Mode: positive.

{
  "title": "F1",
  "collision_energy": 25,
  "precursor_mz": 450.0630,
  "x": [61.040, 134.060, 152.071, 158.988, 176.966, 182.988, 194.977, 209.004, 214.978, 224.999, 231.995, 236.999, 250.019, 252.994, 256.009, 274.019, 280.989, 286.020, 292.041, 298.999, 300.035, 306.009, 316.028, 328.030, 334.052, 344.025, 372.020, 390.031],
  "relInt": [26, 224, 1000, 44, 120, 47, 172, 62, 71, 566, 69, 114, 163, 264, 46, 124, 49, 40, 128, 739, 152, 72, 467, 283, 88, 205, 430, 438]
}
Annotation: Candidate ion formulas, none certain: C14H16N3O14+ 0.88. If right, neutral C14H15N3O14, [M+H]+. Assuming C14H16N3O14+: peaks explained: 390.031 C13H12NO13+, 372.020 C13H10NO12+, 344.025 C12H10NO11+, 334.052 C10H12N3O10+, 328.030 C12H10NO10+, 306.009 C9H8NO11+, 300.035 C11H10NO9+, 298.999 C6H7N2O12+, 292.041 C8H10N3O9+, 280.989 C6H5N2O11+, 256.009 C9H6NO8+, 252.994 C5H5N2O10+, 250.019 C7H8NO9+, 236.999 C5H5N2O9+, 231.995 C3H6NO11+, 224.999 C4H5N2O9+, 214.978 C2H3N2O10+, 209.004 C4H5N2O8+, 194.977 C4H3O9+, 182.988 C2H3N2O8+, 176.966 C4HO8+, 152.071 C8H10NO2+, 134.060 C8H8NO+.

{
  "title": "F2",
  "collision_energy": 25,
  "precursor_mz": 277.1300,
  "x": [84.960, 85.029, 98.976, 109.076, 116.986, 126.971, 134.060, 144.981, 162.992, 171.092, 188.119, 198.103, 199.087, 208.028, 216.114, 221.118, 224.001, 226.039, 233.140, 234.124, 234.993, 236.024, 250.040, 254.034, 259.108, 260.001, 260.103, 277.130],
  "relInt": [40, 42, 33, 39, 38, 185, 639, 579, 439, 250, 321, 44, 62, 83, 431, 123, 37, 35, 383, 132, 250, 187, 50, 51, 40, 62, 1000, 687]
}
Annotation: Neutral losses: NH3 to 260.103, HNCO to 234.124, CO2 to 233.140. Fragments with one fitting formula: 171.092 C11H11N2+.

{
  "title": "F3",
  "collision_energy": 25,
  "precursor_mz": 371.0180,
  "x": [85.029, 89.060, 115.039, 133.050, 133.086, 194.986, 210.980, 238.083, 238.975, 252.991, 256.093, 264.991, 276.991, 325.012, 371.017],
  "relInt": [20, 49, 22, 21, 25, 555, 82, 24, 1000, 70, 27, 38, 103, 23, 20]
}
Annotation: Neutral losses: C5H8O4 to 238.975, C6H8O6 to 194.986.

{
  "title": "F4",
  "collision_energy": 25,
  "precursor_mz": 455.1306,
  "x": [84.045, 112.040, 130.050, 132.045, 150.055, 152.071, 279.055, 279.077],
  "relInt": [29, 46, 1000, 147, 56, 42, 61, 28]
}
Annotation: Best ion formula, uncertain: C19H23N2O11+. Estimated probability 0.71.
Peaks:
152.071 C8H10NO2+
150.055 C8H8NO2+
132.045 C8H6NO+
130.050 C5H8NO3+
112.040 C5H6NO2+

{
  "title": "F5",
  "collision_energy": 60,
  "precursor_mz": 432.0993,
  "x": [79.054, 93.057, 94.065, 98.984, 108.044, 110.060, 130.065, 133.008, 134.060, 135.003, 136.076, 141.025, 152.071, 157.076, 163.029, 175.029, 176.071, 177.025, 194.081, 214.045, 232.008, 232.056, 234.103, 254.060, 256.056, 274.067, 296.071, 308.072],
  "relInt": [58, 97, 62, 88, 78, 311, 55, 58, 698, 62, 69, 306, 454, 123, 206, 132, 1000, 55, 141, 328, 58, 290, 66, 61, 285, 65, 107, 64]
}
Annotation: Fragments with one fitting formula: 157.076 C10H9N2+, 152.071 C8H10NO2+, 136.076 C8H10NO+, 110.060 C6H8NO+, 108.044 C6H6NO+, 94.065 C6H8N+, 79.054 C6H7+.

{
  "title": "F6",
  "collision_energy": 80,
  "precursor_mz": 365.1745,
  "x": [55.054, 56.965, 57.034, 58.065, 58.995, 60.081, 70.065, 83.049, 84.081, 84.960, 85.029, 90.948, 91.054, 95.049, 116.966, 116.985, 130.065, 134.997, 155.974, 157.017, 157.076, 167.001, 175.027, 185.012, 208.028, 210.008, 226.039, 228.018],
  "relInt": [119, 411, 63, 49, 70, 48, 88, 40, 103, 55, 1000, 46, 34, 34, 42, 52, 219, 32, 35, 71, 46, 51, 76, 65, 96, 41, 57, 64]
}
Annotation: Best ion formula, uncertain: C15H29N2O6S+. This scan alone may not settle the call. Estimated probability 0.73.
Peaks:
226.039 C6H12NO6S+
210.008 C5H8NO6S+
208.028 C6H10NO5S+
185.012 C4H9O6S+
167.001 C4H7O5S+
157.076 C10H9N2+
157.017 C3H9O5S+
130.065 C9H8N+
85.029 C4H5O2+
84.081 C5H10N+
70.065 C4H8N+
60.081 C3H10N+
58.995 C2H3S+
58.065 C3H8N+
57.034 C3H5O+
55.054 C4H7+

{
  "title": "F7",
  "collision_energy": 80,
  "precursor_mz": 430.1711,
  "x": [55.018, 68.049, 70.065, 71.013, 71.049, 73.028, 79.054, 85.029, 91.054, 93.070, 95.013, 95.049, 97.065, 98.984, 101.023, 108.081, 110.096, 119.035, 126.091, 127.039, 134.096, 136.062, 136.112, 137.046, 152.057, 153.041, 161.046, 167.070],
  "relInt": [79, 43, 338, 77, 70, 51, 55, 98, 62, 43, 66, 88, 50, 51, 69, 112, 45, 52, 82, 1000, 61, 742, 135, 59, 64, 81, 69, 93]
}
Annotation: Fragments with one fitting formula: 137.046 C5H5N4O+, 136.112 C9H14N+, 136.062 C5H6N5+, 134.096 C9H12N+, 127.039 C6H7O3+, 126.091 C7H12NO+, 119.035 C5H3N4+, 108.081 C7H10N+, 101.023 C4H5O3+, 95.049 C6H7O+, 95.013 C5H3O2+, 91.054 C7H7+, 85.029 C4H5O2+, 79.054 C6H7+, 73.028 C3H5O2+, 71.049 C4H7O+, 71.013 C3H3O2+, 70.065 C4H8N+, 55.018 C3H3O+.

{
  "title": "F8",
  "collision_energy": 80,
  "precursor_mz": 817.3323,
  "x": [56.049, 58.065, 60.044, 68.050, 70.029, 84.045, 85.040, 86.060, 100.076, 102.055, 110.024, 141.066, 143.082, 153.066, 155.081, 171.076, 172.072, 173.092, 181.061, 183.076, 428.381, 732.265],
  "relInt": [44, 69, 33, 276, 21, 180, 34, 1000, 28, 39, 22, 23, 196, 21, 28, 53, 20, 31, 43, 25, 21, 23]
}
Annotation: Fragments with one fitting formula: 171.076 C7H11N2O3+, 143.082 C6H11N2O2+, 86.060 C4H8NO+, 84.045 C4H6NO+, 68.050 C4H6N+, 58.065 C3H8N+.

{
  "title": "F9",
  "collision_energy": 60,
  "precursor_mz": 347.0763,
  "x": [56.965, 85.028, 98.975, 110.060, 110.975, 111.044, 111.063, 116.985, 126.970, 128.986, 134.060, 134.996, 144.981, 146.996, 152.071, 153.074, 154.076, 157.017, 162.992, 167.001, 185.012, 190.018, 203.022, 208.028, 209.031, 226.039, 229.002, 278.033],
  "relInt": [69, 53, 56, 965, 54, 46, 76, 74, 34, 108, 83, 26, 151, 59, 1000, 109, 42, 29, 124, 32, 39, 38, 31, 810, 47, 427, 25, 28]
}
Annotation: Fragments with one fitting formula: 152.071 C8H10NO2+, 110.060 C6H8NO+, 85.028 C4H5O2+.

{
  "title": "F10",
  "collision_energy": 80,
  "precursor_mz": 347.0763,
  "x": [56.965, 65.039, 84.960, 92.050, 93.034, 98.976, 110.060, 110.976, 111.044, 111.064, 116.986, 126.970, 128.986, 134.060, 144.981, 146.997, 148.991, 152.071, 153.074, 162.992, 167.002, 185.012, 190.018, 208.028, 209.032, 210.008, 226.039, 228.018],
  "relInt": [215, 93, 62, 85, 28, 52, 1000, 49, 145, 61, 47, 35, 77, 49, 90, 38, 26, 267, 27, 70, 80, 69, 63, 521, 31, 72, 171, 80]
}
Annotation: Fragments with one fitting formula: 152.071 C8H10NO2+, 111.044 C6H7O2+, 110.060 C6H8NO+, 92.050 C6H6N+, 65.039 C5H5+.

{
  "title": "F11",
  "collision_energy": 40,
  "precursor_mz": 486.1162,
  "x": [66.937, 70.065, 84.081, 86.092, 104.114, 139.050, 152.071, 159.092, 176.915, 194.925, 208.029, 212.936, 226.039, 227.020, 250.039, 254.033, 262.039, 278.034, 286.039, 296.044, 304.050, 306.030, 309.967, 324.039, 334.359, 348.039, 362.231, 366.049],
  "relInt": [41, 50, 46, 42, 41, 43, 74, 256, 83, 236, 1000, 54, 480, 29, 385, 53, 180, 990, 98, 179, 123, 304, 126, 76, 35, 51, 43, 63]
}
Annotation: Fragments with one fitting formula: 159.092 C10H11N2+, 152.071 C8H10NO2+, 70.065 C4H8N+.

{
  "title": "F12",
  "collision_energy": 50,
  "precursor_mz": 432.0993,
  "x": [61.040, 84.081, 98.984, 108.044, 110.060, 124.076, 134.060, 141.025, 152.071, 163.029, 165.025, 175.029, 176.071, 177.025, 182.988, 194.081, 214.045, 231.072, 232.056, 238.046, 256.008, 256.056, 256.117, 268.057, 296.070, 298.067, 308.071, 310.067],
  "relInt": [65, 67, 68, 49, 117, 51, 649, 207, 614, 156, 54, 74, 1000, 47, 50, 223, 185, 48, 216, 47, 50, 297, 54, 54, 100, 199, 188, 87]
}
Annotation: Probably not a sample metabolite as such: calcium adduct ion, CaC14H24N4O7S+. Estimated probability 0.56.

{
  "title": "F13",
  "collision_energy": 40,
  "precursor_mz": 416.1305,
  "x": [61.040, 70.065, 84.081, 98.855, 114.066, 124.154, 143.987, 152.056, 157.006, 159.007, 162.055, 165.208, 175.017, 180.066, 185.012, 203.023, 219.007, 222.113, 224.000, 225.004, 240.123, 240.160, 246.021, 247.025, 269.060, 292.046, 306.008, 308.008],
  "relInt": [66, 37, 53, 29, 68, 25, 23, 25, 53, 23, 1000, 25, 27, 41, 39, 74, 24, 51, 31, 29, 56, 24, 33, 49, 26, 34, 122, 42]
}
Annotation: Fragments with one fitting formula: 114.066 C4H8N3O+, 84.081 C5H10N+.

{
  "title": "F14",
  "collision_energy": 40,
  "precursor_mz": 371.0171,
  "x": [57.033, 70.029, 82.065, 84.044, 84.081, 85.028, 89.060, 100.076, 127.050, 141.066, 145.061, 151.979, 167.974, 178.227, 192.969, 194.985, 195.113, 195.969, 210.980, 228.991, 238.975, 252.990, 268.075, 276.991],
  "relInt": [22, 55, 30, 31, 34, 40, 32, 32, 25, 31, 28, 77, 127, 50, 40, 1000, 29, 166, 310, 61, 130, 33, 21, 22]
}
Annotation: Neutral losses: C5H8O4 to 238.975, C6H8O6 to 194.985. Fragments with one fitting formula: 70.029 C3H4NO+.

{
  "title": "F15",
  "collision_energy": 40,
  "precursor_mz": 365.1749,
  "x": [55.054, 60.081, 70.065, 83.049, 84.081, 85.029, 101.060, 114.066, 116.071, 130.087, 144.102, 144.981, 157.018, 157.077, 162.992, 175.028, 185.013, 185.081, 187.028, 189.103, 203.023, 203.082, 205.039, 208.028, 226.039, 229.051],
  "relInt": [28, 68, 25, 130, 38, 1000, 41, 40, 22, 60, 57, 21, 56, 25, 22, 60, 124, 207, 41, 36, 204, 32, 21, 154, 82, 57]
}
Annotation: Fragments with one fitting formula: 144.102 C7H14NO2+, 130.087 C6H12NO2+, 85.029 C4H5O2+, 83.049 C5H7O+, 60.081 C3H10N+.

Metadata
Study organism: Homo sapiens
Dataset: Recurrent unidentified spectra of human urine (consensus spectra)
